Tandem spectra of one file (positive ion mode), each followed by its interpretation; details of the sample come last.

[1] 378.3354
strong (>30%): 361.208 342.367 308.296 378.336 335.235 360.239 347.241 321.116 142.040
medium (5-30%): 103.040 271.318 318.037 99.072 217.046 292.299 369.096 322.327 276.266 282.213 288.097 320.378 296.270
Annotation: Tentative composition C22H45NNaO2+. This ion alone may not settle the call. Much of the strong signal is not assigned to this ion. tR 14.7 min.

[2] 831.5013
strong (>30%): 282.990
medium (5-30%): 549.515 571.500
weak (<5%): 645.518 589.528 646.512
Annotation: Tentative composition C41H77NaO13P+. This scan alone may not settle the call. tR 14.9 min.

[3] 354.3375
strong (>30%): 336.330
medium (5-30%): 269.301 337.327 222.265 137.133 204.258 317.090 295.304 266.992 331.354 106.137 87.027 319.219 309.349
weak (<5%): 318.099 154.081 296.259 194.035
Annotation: Tentative composition C22H44NO2+. tR 14.6 min.

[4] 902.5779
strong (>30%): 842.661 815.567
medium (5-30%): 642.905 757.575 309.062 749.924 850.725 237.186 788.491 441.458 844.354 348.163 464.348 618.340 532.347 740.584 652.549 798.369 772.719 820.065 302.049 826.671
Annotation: Tentative composition C47H85NO13P+. tR 15.3 min.

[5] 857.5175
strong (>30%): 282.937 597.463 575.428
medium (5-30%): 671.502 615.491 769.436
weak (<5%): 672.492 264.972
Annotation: Tentative composition C43H79NaO13P+. Much of the strong signal is not assigned to this ion. tR 15.1 min.

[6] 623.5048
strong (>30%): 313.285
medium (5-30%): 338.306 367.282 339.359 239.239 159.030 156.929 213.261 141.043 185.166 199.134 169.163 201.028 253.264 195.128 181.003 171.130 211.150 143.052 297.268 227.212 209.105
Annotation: Ion formula C41H67O4+; adduct and structure open. This scan alone may not settle the call. Much of the strong signal is not assigned to this ion. tR 14.8 min.

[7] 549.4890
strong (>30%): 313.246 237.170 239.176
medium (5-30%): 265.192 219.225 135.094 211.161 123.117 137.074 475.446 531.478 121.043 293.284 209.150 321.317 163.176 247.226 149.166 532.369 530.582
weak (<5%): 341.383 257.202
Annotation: Ion formula C35H65O4+; adduct and structure open. This scan alone may not settle the call. Much of the strong signal is not assigned to this ion. tR 15.2 min.

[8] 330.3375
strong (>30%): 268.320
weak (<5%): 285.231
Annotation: Ion formula C20H44NO2+; adduct and structure open. tR 14.7 min.

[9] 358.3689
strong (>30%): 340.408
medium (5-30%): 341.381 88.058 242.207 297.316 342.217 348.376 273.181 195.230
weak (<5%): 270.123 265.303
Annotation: Ion formula C22H48NO2+; adduct and structure open. Much of the strong signal is not assigned to this ion. tR 15.3 min.

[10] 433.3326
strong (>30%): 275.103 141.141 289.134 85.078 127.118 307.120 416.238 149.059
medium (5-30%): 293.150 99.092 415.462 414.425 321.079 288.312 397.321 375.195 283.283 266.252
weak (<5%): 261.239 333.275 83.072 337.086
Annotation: Tentative composition C27H45O4+. This scan alone may not settle the call. Much of the strong signal is not assigned to this ion. tR 14.7 min.

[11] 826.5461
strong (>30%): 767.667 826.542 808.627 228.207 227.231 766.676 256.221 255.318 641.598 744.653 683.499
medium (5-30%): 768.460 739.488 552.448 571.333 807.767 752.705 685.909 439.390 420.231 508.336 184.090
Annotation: Tentative composition C41H81NO13P+. This ion alone may not settle the call. tR 14.9 min.

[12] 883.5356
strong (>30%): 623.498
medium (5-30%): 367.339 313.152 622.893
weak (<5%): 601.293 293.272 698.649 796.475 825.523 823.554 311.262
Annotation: Likely the lipid PI 38:6 (C47H79O13P, [M+H]+). Estimated probability 0.75. tR 14.8 min.

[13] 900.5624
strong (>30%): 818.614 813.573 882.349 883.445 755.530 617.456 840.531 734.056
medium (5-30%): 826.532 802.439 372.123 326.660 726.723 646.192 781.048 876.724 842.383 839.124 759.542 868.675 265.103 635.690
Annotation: Tentative composition C47H83NO13P+. This scan alone may not settle the call. tR 14.7 min.

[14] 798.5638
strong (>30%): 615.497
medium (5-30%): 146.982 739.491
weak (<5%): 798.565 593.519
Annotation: C42H82NNaO9P+; most likely C42H82NO9P as [M+Na]+. No structure assigned. Estimated probability 0.76. tR 14.4 min.
Assigned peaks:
146.982 C2H5NaO4P+
615.497 C37H68NaO5+
739.491 C39H73NaO9P+ (loss of C3H9N)
798.565 precursor

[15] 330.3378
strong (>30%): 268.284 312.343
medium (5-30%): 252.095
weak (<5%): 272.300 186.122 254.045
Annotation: Ion formula C20H44NO2+; adduct and structure open. This scan alone may not settle the call. Much of the strong signal is not assigned to this ion. tR 15.4 min.

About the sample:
Sample origin: Homo sapiens
Acquired on: LTQ Orbitrap Velos
Study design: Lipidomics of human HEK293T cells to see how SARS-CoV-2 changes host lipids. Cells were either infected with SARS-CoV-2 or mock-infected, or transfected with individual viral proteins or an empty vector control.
Run details: time: 48 h; treatment: GFP plasmid; strain: HEK293T; material: cells
Data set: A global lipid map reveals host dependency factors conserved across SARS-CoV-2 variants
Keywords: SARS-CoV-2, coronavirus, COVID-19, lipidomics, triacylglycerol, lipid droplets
